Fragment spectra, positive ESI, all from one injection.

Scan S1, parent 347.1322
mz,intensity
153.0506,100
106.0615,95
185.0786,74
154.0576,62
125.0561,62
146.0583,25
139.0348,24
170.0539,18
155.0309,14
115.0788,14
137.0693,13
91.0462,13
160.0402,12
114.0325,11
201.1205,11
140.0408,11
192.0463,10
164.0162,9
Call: Likely formula C15H22O9 ([M+H]+, ion C15H23O9+). Some main peaks are unassigned, so the spectrum may be mixed. RT = 184 s

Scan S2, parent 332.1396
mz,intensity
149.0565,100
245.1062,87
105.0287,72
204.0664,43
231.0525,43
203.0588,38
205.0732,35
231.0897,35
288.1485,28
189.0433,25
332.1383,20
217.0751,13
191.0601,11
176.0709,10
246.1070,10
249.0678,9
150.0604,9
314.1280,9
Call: Likely formula C17H18FN3O3 ([M+H]+, ion C17H19FN3O3+). (p = 0.85). RT = 200 s.
Peak assignments: m/z 105.0287 C2H5N2O3+; m/z 191.0601 C10H8FN2O+; m/z 205.0732 C11H11NO3+•; m/z 217.0751 C15H9N2+; m/z 245.1062 C17H13N2+ loss of H6FNO3; m/z 288.1485 C16H19FN3O+ loss of CO2; m/z 314.1280 C17H17FN3O2+ loss of H2O; m/z 332.1383 C17H19FN3O3+ (precursor)

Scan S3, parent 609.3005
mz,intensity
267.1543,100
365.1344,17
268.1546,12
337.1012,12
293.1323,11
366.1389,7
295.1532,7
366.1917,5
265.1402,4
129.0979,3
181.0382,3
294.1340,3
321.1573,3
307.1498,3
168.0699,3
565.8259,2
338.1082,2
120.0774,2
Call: Formula candidates: C30H45N2O11+ 0.12. RT = 218 s

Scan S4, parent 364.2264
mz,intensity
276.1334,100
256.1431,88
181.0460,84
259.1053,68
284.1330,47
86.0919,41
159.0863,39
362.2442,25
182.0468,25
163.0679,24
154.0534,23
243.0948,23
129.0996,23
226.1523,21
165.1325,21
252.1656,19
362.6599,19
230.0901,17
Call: Not annotated. RT = 219 s

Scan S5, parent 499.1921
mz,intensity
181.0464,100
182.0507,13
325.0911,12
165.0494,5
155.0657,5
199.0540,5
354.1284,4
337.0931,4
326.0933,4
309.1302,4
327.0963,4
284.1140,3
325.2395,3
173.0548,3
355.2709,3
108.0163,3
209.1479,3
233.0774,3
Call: Tentative composition C25H32NaO9+. This ion alone may not settle the call. (p = 0.58). RT = 222 s.
Peak assignments: m/z 181.0464 C7H10NaO4+; m/z 325.0911 C15H17O8+

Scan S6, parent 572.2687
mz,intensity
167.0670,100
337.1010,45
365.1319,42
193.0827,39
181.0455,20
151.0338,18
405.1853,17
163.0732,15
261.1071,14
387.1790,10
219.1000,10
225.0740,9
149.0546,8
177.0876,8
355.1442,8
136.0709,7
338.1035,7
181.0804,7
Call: Tentative composition C27H42NO12+. A better scan would help confirm this. Some main peaks are unassigned, so the spectrum may be mixed. RT = 223 s

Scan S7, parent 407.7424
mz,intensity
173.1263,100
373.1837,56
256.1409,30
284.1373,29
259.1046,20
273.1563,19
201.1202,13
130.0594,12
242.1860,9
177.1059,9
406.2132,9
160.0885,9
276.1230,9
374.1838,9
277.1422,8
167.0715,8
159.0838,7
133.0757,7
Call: By mass alone: 133.0757 C8H9N2+. RT = 230 s

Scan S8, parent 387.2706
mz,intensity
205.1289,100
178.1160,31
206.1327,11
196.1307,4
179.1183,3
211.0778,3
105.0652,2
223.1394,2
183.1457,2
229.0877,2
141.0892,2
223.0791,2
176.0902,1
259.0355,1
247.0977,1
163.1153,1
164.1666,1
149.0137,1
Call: Tentative composition C20H36N4NaO2+. A better scan would help confirm this. Some main peaks are unassigned, so the spectrum may be mixed. RT = 234 s

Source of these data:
Sample origin: Homo sapiens
Acquired on: maXis
Study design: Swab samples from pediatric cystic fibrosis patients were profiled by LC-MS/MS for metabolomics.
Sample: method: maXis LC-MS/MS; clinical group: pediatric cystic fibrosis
Study: Pediatric CF samples
